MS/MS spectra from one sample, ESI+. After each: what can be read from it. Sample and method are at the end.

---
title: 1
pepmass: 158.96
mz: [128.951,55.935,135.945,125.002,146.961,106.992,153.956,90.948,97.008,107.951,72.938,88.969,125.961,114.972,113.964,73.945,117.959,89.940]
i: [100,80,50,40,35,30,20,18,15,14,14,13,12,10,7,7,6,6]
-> Reads as inorganic or metal-containing ion. Estimated probability 0.80. Elutes at 1.5 min.

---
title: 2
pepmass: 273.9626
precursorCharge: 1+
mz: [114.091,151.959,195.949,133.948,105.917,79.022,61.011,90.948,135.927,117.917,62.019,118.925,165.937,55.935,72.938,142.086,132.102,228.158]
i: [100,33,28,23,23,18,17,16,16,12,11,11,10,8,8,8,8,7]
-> Reads as inorganic or metal-containing ion. Estimated probability 0.80. Elutes at 1.6 min.

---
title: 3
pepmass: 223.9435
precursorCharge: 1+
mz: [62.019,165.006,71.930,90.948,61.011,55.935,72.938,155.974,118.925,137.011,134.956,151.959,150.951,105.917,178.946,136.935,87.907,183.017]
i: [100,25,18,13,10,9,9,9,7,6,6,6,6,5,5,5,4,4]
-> Reads as inorganic or metal-containing ion. Estimated probability 0.80. Elutes at 1.5 min.

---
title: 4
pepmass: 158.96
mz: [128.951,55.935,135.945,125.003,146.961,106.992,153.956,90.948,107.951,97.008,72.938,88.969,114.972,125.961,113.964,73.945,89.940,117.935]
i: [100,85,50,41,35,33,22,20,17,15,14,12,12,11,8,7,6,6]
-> Reads as inorganic or metal-containing ion. Estimated probability 0.80. Elutes at 1.6 min.

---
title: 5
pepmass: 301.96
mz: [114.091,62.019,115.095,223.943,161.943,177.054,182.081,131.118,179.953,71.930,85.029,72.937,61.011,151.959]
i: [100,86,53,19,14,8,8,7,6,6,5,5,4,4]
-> Reads as inorganic or metal-containing ion. A better scan would help confirm this. Estimated probability 0.78. Elutes at 1.5 min.

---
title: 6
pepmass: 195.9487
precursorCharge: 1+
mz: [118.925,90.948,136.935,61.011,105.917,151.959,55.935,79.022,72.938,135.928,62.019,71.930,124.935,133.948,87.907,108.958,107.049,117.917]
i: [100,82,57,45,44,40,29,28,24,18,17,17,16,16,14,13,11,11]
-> Reads as inorganic or metal-containing ion. Estimated probability 0.80. Elutes at 1.6 min.

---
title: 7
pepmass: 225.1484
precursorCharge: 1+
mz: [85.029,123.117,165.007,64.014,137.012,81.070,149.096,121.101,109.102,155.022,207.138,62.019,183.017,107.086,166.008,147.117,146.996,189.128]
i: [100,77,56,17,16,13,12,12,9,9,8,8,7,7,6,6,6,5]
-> Small ions: 123.117 C9H15+, 109.102 C8H13+, 107.086 C8H11+, 85.029 C4H5O2+, 81.070 C6H9+. Elutes at 1.6 min.

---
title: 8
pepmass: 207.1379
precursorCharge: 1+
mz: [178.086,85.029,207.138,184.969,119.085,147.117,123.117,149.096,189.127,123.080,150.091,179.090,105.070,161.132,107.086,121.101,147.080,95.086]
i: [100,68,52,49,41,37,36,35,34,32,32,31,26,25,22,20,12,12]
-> Small ions: 161.132 C12H17+, 149.096 C10H13O+, 123.117 C9H15+, 119.085 C9H11+, 107.086 C8H11+, 105.070 C8H9+, 95.086 C7H11+, 85.029 C4H5O2+. Elutes at 1.5 min.

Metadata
Sample origin: Euphorbiaceae
MS platform: Q-Exactive Plus
Preparation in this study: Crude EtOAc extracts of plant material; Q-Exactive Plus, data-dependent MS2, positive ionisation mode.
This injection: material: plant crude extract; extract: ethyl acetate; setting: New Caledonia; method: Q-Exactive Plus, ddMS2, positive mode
Study: New Caledonian Euphorbiaceae part1
